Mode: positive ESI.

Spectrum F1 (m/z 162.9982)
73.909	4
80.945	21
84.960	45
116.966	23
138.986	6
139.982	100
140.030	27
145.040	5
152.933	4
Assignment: Reads as inorganic or metal-containing ion. Estimated probability 0.80. Elutes at 42 s.

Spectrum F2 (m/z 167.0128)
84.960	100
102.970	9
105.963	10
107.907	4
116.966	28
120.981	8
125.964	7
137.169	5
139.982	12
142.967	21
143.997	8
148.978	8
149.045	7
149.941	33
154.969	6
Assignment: Reads as inorganic or metal-containing ion. Estimated probability 0.80. Elutes at 50 s.

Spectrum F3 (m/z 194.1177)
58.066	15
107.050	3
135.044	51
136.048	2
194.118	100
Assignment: [M]+ of C11H16NO2; best candidate, uncertain: (4-carboxyphenyl)methyl-trimethylazanium, C[N+](C)(C)Cc1ccc(C(=O)O)cc1. Estimated probability 0.58. Elutes at 63 s.
Annotated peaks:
  58.066 C3H8N+
  107.050 C7H7O+ (C4H9NO lost)
  135.044 C8H7O2+ (C3H9N lost)
  194.118 C11H16NO2+ (precursor)
Candidates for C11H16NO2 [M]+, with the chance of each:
  (4-carboxyphenyl)methyl-trimethylazanium, C[N+](C)(C)Cc1ccc(C(=O)O)cc1 0.58
  (3-carboxyphenyl)methyl-trimethylazanium, C[N+](C)(C)Cc1cccc(C(=O)O)c1 0.06
  something else 0.36

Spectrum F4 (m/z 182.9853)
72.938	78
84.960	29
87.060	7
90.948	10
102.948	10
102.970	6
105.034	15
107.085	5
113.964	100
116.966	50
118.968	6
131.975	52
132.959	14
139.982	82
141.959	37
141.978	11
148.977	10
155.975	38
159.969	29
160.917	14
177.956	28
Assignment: Reads as inorganic or metal-containing ion. Estimated probability 0.80. Elutes at 64 s.

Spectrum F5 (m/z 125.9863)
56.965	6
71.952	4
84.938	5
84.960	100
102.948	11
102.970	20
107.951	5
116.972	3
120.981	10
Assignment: Reads as inorganic or metal-containing ion. Estimated probability 0.80. Elutes at 65 s.

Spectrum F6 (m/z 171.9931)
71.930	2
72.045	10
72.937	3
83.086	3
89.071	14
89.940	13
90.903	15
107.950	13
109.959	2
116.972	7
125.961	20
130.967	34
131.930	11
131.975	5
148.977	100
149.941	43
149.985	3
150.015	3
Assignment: Reads as inorganic or metal-containing ion. Estimated probability 0.80. Elutes at 65 s.

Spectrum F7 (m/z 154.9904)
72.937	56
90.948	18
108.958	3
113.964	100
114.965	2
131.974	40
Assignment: Reads as inorganic or metal-containing ion. Estimated probability 0.80. Elutes at 66 s.

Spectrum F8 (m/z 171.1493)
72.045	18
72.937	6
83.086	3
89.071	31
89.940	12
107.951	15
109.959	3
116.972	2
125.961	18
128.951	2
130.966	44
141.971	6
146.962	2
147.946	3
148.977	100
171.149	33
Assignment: Tentative composition C9H19N2O+. Much of the strong signal is not assigned to this ion. Elutes at 67 s.

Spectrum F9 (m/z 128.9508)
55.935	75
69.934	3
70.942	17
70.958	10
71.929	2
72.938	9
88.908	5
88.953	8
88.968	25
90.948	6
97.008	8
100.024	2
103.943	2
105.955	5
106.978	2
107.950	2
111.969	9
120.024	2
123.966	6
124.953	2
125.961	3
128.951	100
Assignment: Reads as inorganic or metal-containing ion. Estimated probability 0.80. Elutes at 74 s.

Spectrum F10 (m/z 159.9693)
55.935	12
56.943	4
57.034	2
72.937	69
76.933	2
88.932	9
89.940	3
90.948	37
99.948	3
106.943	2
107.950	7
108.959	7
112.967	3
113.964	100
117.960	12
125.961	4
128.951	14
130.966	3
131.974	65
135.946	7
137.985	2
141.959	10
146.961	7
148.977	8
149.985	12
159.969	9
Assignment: Reads as inorganic or metal-containing ion. Estimated probability 0.80. Elutes at 87 s.

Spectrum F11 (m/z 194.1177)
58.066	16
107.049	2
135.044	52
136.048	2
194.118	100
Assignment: [M]+ of C11H16NO2; best candidate, uncertain: (4-carboxyphenyl)methyl-trimethylazanium, C[N+](C)(C)Cc1ccc(C(=O)O)cc1. Estimated probability 0.58. Elutes at 93 s.
Annotated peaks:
  58.066 C3H8N+
  107.049 C7H7O+ (C4H9NO lost)
  135.044 C8H7O2+ (C3H9N lost)
  194.118 C11H16NO2+ (precursor)
Candidates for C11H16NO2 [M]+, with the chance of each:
  (4-carboxyphenyl)methyl-trimethylazanium, C[N+](C)(C)Cc1ccc(C(=O)O)cc1 0.58
  (3-carboxyphenyl)methyl-trimethylazanium, C[N+](C)(C)Cc1cccc(C(=O)O)c1 0.06
  something else 0.36

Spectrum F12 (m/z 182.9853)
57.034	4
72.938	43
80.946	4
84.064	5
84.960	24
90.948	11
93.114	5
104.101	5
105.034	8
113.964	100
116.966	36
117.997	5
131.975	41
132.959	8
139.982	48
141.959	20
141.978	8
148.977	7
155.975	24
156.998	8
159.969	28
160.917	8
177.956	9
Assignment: Reads as inorganic or metal-containing ion. Estimated probability 0.80. Elutes at 94 s.

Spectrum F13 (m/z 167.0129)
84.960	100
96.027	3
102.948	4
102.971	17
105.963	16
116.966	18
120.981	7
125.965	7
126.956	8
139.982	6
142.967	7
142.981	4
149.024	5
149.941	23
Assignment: Reads as inorganic or metal-containing ion. Estimated probability 0.80. Elutes at 95 s.

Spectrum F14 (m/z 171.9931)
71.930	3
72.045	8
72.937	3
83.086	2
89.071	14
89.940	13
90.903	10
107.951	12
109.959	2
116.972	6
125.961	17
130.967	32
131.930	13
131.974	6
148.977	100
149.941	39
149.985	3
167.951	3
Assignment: Reads as inorganic or metal-containing ion. Estimated probability 0.80. Elutes at 95 s.

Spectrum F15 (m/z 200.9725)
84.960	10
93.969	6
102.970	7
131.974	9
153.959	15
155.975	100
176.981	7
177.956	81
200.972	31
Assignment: Reads as inorganic or metal-containing ion. Estimated probability 0.80. Elutes at 96 s.

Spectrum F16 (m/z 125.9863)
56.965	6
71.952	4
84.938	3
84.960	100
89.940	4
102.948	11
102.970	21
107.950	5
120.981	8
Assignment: Reads as inorganic or metal-containing ion. Estimated probability 0.80. Elutes at 96 s.

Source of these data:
Mass spectrometer: Q Exactive
Run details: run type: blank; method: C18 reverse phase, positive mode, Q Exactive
Dataset: ONR Primary - Rat - plasma
Repository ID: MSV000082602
